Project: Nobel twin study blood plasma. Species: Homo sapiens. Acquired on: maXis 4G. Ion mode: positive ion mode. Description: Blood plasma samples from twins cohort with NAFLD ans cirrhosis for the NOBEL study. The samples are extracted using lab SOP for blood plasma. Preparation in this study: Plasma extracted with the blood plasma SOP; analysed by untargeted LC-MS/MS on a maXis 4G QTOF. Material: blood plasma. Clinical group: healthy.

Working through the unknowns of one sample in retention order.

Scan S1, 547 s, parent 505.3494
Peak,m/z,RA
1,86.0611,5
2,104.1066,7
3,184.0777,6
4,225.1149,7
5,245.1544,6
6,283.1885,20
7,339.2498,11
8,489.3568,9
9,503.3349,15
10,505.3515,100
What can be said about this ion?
Best ion formula, uncertain: C28H50NaO6+.

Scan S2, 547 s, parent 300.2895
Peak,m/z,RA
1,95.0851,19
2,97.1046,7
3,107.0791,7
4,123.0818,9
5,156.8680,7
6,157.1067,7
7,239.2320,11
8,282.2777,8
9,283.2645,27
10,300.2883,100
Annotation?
Ion formula C18H38NO2+; adduct and structure open.

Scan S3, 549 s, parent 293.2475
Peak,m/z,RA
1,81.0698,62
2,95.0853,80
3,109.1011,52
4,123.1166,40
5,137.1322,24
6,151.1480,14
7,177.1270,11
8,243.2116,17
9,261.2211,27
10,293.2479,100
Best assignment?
A weak lead: FA 18:3 methyl ester, C19H32O2, [M+H]+.
Fragment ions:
  81.0698 C6H9+
  95.0853 C7H11+
  109.1011 C8H13+
  123.1166 C9H15+
  137.1322 C10H17+
  151.1480 C11H19+
  177.1270 C12H17O+
  261.2211 C18H29O+
  293.2479 precursor

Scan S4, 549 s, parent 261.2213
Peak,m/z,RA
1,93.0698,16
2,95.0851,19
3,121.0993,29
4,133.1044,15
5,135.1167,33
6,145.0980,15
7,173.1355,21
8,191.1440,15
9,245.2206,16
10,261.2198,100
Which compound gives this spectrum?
Ion formula C18H29O+; adduct and structure open.

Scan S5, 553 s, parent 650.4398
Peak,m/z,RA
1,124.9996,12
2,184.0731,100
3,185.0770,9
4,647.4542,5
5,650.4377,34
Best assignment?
A weak lead: PC 25:1;O, C33H64NO9P, [M+H]+.
Fragment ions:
  124.9996 C2H6O4P+
  184.0731 C5H15NO4P+
  650.4377 precursor

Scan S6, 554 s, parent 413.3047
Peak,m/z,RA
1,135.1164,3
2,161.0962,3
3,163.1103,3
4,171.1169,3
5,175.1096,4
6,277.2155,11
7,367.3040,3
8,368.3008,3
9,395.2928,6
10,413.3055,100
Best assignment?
Ion formula C27H41O3+; adduct and structure open.

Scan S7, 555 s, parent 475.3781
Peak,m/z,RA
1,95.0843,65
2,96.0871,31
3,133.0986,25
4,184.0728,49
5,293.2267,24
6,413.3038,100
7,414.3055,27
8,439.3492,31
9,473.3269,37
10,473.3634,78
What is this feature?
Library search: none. No formula scored well.

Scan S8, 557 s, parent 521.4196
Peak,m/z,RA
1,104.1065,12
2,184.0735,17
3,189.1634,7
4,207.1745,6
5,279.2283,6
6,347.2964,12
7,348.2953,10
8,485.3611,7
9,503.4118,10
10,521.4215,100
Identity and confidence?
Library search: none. No formula scored well. By mass alone: 104.1065 C5H14NO+. Often a marker: 104.1065 (choline); isomers are possible.

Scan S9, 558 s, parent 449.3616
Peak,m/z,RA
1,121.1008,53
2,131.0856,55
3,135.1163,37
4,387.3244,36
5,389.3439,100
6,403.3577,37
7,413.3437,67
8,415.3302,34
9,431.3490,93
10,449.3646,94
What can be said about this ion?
Best ion formula, uncertain: C28H49O4+.

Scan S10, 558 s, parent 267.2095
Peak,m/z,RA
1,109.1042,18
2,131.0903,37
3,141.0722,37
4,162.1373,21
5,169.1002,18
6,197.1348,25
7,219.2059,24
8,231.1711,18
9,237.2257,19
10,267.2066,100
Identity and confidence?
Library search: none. No formula scored well. Neutral losses: CH4S to 219.2059.

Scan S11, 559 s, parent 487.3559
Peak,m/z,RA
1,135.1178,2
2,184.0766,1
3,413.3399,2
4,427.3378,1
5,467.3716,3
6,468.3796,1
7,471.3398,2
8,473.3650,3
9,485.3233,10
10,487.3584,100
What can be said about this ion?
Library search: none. No formula scored well.

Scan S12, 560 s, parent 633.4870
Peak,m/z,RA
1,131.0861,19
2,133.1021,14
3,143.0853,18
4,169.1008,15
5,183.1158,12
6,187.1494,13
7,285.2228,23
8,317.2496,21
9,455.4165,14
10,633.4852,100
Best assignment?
Possibly a dimer of the ion at 317.2496. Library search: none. No formula scored well. By mass alone: 169.1008 C13H13+, 143.0853 C11H11+.

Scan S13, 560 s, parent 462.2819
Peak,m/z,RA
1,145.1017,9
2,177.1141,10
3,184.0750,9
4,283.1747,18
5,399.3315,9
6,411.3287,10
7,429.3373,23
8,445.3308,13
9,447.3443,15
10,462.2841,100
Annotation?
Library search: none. No formula scored well.

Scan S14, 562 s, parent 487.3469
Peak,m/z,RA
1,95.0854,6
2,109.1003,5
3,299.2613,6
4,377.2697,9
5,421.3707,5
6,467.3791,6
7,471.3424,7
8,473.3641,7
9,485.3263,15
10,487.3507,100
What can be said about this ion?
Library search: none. No formula scored well. By mass alone: 95.0854 C7H11+.

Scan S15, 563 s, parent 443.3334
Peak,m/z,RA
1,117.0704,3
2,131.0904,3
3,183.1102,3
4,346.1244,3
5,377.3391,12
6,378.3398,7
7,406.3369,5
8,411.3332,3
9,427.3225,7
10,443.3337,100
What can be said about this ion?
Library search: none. No formula scored well.

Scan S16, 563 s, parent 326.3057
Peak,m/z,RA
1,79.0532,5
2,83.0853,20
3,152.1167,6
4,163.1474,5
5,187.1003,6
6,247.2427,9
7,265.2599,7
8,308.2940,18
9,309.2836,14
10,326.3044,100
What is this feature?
C20H40NO2+; most likely C20H39NO2 as [M+H]+. No structure assigned.

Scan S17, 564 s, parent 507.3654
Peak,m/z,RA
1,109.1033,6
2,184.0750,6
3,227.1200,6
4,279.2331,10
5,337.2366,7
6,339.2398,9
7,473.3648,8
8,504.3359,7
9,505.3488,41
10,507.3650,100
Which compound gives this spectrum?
Best ion formula, uncertain: C28H52NaO6+. This scan alone may not settle the call.

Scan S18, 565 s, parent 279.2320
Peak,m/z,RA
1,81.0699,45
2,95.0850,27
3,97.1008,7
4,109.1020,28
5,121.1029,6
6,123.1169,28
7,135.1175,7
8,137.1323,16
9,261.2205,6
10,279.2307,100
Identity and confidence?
Probably FA 18:3, C18H30O2, as [M+H]+.
Fragment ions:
  81.0699 C6H9+
  95.0850 C7H11+
  97.1008 C7H13+
  109.1020 C8H13+
  123.1169 C9H15+
  135.1175 C10H15+
  137.1323 C10H17+
  261.2205 C18H29O+
  279.2307 precursor

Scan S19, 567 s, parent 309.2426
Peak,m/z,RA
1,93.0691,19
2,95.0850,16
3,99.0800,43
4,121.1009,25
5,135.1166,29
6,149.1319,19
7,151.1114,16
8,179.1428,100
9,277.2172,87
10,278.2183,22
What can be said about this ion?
A weak lead: FA 18:3;O methyl ester, C19H32O3, [M+H]+.
Fragment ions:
  93.0691 C7H9+
  95.0850 C7H11+
  99.0800 C6H11O+
  121.1009 C9H13+
  135.1166 C10H15+
  149.1319 C11H17+
  151.1114 C10H15O+
  179.1428 C12H19O+

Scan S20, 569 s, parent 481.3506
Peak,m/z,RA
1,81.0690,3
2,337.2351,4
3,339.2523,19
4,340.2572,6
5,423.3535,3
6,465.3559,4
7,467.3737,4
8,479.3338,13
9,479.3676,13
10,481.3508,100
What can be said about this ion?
C26H50NaO6+; most likely C26H50O6 as [M+Na]+. No structure assigned.

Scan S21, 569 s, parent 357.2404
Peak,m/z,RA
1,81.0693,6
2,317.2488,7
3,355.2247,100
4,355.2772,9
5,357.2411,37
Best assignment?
Best ion formula, uncertain: C21H34NaO3+. This scan alone may not settle the call.

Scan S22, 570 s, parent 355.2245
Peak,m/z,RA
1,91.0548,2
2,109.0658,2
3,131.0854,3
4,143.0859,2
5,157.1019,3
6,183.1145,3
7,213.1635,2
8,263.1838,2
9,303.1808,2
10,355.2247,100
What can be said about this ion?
Best ion formula, uncertain: C21H32NaO3+.

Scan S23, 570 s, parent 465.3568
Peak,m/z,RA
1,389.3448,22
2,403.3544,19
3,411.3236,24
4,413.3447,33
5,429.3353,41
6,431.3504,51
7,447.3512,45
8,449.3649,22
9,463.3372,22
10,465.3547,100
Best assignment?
Ion formula C28H49O5+; adduct and structure open.

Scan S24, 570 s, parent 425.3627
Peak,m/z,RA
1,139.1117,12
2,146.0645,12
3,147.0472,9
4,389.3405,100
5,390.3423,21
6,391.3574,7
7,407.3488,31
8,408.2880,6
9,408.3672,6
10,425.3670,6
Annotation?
Best ion formula, uncertain: C26H49O4+.
Fragment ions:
  139.1117 C9H15O+
  389.3405 C26H45O2+
  425.3670 precursor

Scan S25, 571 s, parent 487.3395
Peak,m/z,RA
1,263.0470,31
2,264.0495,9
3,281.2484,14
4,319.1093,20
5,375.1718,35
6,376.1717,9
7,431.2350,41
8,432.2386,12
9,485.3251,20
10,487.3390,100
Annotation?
Best ion formula, uncertain: C30H47O5+. This scan alone may not settle the call.

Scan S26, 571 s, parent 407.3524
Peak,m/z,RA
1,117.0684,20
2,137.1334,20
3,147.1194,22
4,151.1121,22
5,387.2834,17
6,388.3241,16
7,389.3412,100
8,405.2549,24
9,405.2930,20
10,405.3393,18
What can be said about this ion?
Best ion formula, uncertain: C26H47O3+. Much of the strong signal is not assigned to this ion.

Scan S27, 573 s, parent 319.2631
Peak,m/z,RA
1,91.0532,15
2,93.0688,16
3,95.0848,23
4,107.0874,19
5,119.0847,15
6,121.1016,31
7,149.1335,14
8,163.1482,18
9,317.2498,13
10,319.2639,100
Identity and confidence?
Ion formula C21H35O2+; adduct and structure open. This scan alone may not settle the call.
Fragment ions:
  91.0532 C7H7+
  93.0688 C7H9+
  95.0848 C7H11+
  119.0847 C9H11+
  121.1016 C9H13+
  163.1482 C12H19+
  319.2639 precursor
Ranked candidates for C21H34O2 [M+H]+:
  CC(=O)OC1CCC2C3CCC4CCCCC4(C)C3CCC12C: 0.13
  CC(=O)OCC12CCCC1C1CCC3CCCCC3(C)C1CC2: 0.03
  something else: 0.84

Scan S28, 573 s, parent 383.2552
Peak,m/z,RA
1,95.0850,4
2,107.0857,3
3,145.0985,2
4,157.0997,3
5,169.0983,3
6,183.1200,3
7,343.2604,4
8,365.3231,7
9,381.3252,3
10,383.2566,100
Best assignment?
Best ion formula, uncertain: C23H36NaO3+.

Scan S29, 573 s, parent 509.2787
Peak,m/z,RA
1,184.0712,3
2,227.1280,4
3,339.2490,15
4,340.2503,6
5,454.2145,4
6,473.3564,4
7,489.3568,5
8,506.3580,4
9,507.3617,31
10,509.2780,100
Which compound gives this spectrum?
Best ion formula, uncertain: C29H43NaO4P+. This ion alone may not settle the call.

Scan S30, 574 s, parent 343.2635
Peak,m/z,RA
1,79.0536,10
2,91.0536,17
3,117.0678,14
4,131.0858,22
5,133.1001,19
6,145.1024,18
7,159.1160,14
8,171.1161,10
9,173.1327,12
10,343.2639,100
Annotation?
A weak lead: FA 22:6 methyl ester, C23H34O2, [M+H]+.
Fragment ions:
  79.0536 C6H7+
  91.0536 C7H7+
  131.0858 C10H11+
  133.1001 C10H13+
  159.1160 C12H15+
  171.1161 C13H15+
  173.1327 C13H17+
  343.2639 precursor

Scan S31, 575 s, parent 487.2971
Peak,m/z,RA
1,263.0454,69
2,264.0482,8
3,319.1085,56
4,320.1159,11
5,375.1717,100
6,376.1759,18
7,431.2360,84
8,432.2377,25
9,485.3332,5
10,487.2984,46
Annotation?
[M+H]+ of C29H43O4P; best candidate, uncertain: CC(C)(C)c1cc2c(c(C(C)(C)C)c1)OP(=O)(O)Oc1c(cc(C(C)(C)C)cc1C(C)(C)C)C2.

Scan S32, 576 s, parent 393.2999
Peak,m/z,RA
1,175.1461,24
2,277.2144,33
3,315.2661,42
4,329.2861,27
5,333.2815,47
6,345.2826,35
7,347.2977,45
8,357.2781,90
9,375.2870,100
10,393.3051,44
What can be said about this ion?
Ion formula C24H41O4+; adduct and structure open.

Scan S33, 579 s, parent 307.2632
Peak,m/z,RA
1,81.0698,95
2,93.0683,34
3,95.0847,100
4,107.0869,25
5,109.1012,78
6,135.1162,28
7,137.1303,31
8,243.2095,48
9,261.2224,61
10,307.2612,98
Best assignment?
Probably FA 18:3 ethyl ester, C20H34O2, as [M+H]+.
Fragment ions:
  81.0698 C6H9+
  95.0847 C7H11+
  109.1012 C8H13+
  135.1162 C10H15+
  243.2095 C18H27+
  307.2612 precursor

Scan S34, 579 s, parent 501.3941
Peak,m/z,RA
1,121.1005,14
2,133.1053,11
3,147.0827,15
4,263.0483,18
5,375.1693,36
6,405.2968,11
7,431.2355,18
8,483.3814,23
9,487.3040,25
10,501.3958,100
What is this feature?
Best ion formula, uncertain: C32H53O4+.
